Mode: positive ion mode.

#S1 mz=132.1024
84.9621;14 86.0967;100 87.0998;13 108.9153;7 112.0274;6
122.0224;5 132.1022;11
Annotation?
Tentatively Leucine, CC(C)CC(N)C(=O)O or a related isomer (C6H13NO2, [M+H]+). Likely class: Carboxylic acids and derivatives. (p = 0.60). Retention time: 2.3 min.
Peak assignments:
- 86.0967 C5H12N+ loss of CH2O2
- 132.1022 precursor
Structure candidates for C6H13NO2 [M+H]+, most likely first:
- Leucine, CC(C)CC(N)C(=O)O (0.60)
- Isoleucine, CCC(C)C(N)C(=O)O (0.07)
- something else (0.33)

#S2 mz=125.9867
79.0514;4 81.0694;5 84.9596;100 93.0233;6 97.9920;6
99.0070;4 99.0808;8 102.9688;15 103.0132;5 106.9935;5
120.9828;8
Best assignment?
Probably not a sample metabolite as such: calcium adduct ion, CaC3H4NO2+. (p = 0.65). Retention time: 2.2 min.

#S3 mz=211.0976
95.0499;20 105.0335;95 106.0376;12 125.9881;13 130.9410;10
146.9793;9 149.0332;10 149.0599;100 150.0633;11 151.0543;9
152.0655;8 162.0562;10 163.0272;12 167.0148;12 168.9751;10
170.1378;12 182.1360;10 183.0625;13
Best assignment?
Likely formula C11H14O4 ([M+H]+, ion C11H15O4+). (p = 0.73). Retention time: 2.3 min.
Peak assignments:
- 95.0499 C6H7O+
- 105.0335 C7H5O+
- 149.0599 C9H9O2+ loss of C2H6O2
Structure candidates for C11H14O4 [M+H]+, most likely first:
- 2-(2-Hydroxyethoxy)ethyl benzoate, O=C(OCCOCCO)c1ccccc1 (0.31)
- 2-(methoxymethoxy)ethyl benzoate, COCOCCOC(=O)c1ccccc1 (0.05)
- something else (0.64)

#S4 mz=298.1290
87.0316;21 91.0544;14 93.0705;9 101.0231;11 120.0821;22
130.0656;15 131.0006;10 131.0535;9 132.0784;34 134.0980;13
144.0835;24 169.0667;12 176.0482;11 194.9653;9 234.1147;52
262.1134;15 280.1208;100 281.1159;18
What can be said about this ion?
Best ion formula, uncertain: C14H20NO6+. Retention time: 2.3 min.

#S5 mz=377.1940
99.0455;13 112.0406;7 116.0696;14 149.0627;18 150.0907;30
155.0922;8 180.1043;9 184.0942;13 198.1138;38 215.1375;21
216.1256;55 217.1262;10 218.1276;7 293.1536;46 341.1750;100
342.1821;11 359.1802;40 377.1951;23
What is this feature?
Best ion formula, uncertain: C16H29N2O8+. A better scan would help confirm this. Retention time: 2.4 min.

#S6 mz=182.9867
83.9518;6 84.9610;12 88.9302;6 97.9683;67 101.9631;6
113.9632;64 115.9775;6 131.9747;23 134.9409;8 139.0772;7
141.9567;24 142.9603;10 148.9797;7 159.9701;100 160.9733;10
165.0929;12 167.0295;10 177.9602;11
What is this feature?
Likely inorganic or metal-containing ion. (p = 0.80). Retention time: 2.4 min.

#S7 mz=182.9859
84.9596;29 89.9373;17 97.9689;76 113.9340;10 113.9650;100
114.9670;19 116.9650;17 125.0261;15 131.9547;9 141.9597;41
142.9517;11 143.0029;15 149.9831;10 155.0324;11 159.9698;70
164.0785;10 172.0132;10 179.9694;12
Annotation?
Likely inorganic or metal-containing ion. (p = 0.65). Retention time: 2.3 min.

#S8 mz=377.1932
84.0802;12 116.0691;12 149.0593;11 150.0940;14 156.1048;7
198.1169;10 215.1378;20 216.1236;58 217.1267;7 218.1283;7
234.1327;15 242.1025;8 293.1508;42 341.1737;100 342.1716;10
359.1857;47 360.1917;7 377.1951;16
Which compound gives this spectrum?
Best ion formula, uncertain: C16H29N2O8+. A better scan would help confirm this. Retention time: 2.5 min.

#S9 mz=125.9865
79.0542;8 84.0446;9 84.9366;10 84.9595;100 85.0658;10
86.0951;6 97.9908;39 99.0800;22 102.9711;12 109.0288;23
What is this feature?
Likely inorganic or metal-containing ion. (p = 0.80). Retention time: 2.3 min.

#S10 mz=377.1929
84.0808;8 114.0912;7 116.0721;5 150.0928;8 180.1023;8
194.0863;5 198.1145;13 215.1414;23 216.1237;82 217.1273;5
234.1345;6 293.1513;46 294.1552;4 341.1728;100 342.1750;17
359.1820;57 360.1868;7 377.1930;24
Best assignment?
Likely formula C16H28N2O8 ([M+H]+, ion C16H29N2O8+). Likely class: Carboxylic acids and derivatives. (p = 0.88). Retention time: 2.5 min.
Peak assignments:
- 84.0808 C5H10N+
- 114.0912 C6H12NO+
- 180.1023 C10H14NO2+
- 216.1237 C10H18NO4+
- 234.1345 C10H20NO5+
- 293.1513 C15H21N2O4+ loss of CH8O4
- 341.1728 C16H25N2O6+ loss of 2 H2O
- 359.1820 C16H27N2O7+ loss of H2O
- 377.1930 precursor
Structure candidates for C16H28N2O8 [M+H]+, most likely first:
- CC(C)C(NCC(=O)C(O)C(O)C(O)CO)C(=O)N1CCCC1C(=O)O (in silico) (0.09)
- CC(C)C(NCC1(O)OC(CO)C(O)C1O)C(=O)N1CCCC1C(=O)O (in silico) (0.05)
- something else (0.86)

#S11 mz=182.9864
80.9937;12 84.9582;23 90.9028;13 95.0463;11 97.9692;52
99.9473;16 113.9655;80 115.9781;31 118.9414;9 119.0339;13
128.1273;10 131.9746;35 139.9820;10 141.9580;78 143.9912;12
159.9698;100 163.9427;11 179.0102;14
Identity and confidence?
Likely inorganic or metal-containing ion. (p = 0.80). Retention time: 2.2 min.

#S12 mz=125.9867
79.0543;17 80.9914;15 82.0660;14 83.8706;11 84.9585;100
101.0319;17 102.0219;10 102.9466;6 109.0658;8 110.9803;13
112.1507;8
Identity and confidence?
Likely inorganic or metal-containing ion. A better scan would help confirm this. (p = 0.67). Retention time: 2.4 min.

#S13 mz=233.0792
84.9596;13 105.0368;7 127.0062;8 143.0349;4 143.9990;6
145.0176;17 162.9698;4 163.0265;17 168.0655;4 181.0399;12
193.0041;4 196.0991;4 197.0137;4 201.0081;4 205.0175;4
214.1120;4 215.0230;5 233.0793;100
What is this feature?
Composition C11H14NaO4+; not identified further. Another ion of the same compound would help confirm this. Retention time: 2.3 min.

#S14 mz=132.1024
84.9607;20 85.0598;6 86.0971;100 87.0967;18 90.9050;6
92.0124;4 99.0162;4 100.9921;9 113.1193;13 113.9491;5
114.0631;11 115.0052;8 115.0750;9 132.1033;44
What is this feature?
Likely formula C6H13NO2 ([M+H]+, ion C6H14NO2+). Likely class: Carboxylic acids and derivatives. A better scan would help confirm this. (p = 0.92). Retention time: 2.4 min.
Peak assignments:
- 86.0971 C5H12N+ loss of CH2O2
- 115.0750 C6H11O2+ loss of NH3
- 132.1033 precursor
Structure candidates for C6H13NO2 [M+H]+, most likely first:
- Leucine, CC(C)CC(N)C(=O)O (0.44)
- Isoleucine, CCC(C)C(N)C(=O)O (0.06)
- something else (0.50)

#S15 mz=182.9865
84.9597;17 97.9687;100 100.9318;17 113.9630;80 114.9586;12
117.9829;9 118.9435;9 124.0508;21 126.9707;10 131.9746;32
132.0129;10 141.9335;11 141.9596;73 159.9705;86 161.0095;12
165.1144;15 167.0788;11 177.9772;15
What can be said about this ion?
Likely inorganic or metal-containing ion. (p = 0.80). Retention time: 2.4 min.

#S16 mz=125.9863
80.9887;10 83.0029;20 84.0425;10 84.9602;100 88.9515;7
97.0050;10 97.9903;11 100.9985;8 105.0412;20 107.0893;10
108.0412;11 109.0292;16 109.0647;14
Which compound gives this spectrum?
Likely inorganic or metal-containing ion. A better scan would help confirm this. (p = 0.72). Retention time: 2.3 min.

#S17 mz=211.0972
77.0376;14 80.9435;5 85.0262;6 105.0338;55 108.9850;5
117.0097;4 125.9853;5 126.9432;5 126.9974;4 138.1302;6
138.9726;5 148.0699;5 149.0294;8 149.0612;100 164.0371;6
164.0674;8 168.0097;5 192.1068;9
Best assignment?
Best ion formula, uncertain: C11H15O4+. Some main peaks are unassigned, so the spectrum may be mixed. Retention time: 2.4 min.

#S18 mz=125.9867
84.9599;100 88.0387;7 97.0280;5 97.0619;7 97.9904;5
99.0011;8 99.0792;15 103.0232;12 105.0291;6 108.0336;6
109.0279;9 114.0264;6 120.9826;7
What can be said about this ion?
Likely inorganic or metal-containing ion. (p = 0.80). Retention time: 2.2 min.

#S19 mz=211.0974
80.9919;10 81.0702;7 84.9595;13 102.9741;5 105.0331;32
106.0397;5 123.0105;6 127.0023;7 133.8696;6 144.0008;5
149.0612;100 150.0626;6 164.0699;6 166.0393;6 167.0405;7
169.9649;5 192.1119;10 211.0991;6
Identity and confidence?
Best ion formula, uncertain: C11H15O4+. Some main peaks are unassigned, so the spectrum may be mixed. Retention time: 2.3 min.

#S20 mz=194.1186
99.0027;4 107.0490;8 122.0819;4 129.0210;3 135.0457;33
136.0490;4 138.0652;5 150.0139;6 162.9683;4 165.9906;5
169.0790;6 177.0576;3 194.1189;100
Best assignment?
Best ion formula, uncertain: C11H16NO2+. Retention time: 2.4 min.

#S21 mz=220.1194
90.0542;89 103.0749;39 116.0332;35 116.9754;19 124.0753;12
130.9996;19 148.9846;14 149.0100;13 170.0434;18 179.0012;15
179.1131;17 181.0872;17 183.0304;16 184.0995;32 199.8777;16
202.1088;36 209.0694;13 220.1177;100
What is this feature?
Best ion formula, uncertain: C9H18NO5+. Retention time: 2.4 min.

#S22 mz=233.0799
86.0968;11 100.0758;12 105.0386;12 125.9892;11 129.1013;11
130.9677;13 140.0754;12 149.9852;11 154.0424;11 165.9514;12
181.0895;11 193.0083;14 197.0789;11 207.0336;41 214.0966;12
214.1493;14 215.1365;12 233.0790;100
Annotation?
Small ions: 100.0758 C5H10NO+, 86.0968 C5H12N+. Often a marker: 86.0968 (leucine or isoleucine immonium); isomers are possible. Retention time: 2.5 min.

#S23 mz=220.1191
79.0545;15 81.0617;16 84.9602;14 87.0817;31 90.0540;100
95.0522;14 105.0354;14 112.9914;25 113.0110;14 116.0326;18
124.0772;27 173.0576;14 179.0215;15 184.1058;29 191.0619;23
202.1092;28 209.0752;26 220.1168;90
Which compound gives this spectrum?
Mass differences fit H2O to 202.1092. Retention time: 2.4 min.

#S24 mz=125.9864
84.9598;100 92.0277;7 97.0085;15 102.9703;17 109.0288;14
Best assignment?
Likely inorganic or metal-containing ion. (p = 0.80). Retention time: 2.3 min.

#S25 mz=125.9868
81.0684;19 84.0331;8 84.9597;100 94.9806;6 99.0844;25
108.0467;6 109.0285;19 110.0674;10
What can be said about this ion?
Likely inorganic or metal-containing ion. (p = 0.80). Retention time: 2.3 min.

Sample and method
Species: Homo sapiens
Mass spectrometer: maXis
Preparation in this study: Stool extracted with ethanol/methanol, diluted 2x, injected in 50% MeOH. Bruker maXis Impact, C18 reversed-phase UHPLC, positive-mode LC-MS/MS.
Run details: clinical group: vaginal birth; treatment: antibiotic use within <6 months; material: stool; extract: 90% EtOH
Project: CMI - UVA Fecal Metabolomics Longitudinal Dataset
